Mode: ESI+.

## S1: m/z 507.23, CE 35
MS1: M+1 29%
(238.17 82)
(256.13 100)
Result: Tentatively Asperphenamate, O=C(NC(COC(=O)C(Cc1ccccc1)NC(=O)c1ccccc1)Cc1ccccc1)c1ccccc1 (C32H30N2O4, [M+H]+). Confidence 0.54. tR 2451 s.

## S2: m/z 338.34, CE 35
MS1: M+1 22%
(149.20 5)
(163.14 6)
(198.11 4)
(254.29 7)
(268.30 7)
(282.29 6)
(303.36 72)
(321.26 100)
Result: Best ion formula, uncertain: C22H44NO+. A better scan would help confirm this. tR 2453 s.

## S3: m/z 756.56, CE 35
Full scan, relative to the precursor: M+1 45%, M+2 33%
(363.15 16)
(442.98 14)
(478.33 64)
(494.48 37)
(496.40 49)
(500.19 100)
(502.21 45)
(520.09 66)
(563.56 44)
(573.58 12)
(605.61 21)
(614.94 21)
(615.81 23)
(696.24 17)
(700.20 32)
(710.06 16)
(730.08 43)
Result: Best ion formula, uncertain: C42H79NO8P+. A better scan would help confirm this. tR 2453 s.

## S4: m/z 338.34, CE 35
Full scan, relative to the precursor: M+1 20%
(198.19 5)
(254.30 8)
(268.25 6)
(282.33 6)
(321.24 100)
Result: Best ion formula, uncertain: C22H44NO+. A better scan would help confirm this. tR 2454 s.

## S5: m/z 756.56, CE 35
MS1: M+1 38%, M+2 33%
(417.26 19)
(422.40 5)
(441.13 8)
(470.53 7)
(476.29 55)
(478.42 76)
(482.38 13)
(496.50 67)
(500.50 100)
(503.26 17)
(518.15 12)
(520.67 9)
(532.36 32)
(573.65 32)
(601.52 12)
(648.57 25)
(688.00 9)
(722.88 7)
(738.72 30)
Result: Best ion formula, uncertain: C42H79NO8P+. A better scan would help confirm this. Confidence 0.73. tR 2454 s.

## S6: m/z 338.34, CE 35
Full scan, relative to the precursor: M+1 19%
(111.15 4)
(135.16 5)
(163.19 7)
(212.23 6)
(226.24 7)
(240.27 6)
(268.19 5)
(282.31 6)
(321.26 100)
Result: Best ion formula, uncertain: C22H44NO+. A better scan would help confirm this. tR 2456 s.

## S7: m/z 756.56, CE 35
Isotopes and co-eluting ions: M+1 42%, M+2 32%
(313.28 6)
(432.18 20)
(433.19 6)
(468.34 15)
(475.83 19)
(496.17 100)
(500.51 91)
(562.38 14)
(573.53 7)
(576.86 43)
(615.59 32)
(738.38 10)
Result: Best ion formula, uncertain: C42H79NO8P+. A better scan would help confirm this. tR 2456 s.

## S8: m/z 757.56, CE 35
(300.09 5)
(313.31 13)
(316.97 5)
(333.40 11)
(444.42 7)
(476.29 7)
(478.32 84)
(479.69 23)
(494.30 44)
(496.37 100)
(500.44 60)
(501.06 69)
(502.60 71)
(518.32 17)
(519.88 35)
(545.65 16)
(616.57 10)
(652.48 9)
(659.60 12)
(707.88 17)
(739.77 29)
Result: Best ion formula, uncertain: C42H79NO8P+. The selected precursor is its M+1 isotope peak. tR 2456 s.

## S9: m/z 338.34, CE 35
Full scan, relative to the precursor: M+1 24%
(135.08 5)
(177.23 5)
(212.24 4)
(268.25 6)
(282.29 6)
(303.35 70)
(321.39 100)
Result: Best ion formula, uncertain: C22H44NO+. A better scan would help confirm this. tR 2457 s.

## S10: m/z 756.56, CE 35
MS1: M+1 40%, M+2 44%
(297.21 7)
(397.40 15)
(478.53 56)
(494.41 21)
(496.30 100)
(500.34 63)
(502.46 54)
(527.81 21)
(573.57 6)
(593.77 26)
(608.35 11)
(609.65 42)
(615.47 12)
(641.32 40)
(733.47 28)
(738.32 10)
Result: Best ion formula, uncertain: C42H79NO8P+. A better scan would help confirm this. tR 2457 s.

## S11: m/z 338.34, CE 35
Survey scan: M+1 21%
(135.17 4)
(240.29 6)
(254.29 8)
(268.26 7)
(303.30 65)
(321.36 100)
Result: Best ion formula, uncertain: C22H44NO+. A better scan would help confirm this. tR 2459 s.

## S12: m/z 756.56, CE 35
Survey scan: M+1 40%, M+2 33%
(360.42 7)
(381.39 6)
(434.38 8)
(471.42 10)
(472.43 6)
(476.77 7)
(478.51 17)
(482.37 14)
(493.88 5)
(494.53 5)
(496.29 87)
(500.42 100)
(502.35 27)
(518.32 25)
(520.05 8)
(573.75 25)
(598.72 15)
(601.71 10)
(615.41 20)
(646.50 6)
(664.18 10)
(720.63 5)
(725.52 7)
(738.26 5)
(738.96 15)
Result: Best ion formula, uncertain: C42H79NO8P+. A better scan would help confirm this. Confidence 0.73. tR 2459 s.

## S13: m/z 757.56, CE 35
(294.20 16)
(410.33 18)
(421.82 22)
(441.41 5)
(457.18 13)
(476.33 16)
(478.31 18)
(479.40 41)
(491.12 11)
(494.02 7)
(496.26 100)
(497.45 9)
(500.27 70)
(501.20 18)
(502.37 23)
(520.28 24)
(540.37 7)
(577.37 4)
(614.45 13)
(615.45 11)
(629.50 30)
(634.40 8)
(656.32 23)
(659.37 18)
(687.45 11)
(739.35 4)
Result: Best ion formula, uncertain: C42H79NO8P+. The selected precursor is its M+1 isotope peak. tR 2460 s.

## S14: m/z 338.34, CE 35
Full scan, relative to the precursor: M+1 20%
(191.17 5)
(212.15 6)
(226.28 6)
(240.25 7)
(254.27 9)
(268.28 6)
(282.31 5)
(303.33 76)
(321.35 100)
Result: Composition C22H44NO+; not identified further. A better scan would help confirm this. tR 2460 s.

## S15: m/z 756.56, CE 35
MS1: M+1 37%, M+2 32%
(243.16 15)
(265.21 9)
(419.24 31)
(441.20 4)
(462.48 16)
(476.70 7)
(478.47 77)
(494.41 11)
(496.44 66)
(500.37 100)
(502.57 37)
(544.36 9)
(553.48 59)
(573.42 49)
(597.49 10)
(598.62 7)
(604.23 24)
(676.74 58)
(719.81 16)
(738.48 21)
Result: Best ion formula, uncertain: C42H79NO8P+. A better scan would help confirm this. Confidence 0.73. tR 2461 s.

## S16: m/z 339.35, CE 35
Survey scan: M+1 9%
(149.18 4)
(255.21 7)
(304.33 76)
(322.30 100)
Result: Best ion formula, uncertain: C22H44NO+. The selected precursor is its M+1 isotope peak. tR 2461 s.

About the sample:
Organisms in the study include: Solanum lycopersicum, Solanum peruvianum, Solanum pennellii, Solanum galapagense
Acquired on: LTQ-FT (Thermo Fisher Scientific)
Sample metadata: tissue: fruit; organism: Solanum peruvianum; cultivar: LA3858
Study: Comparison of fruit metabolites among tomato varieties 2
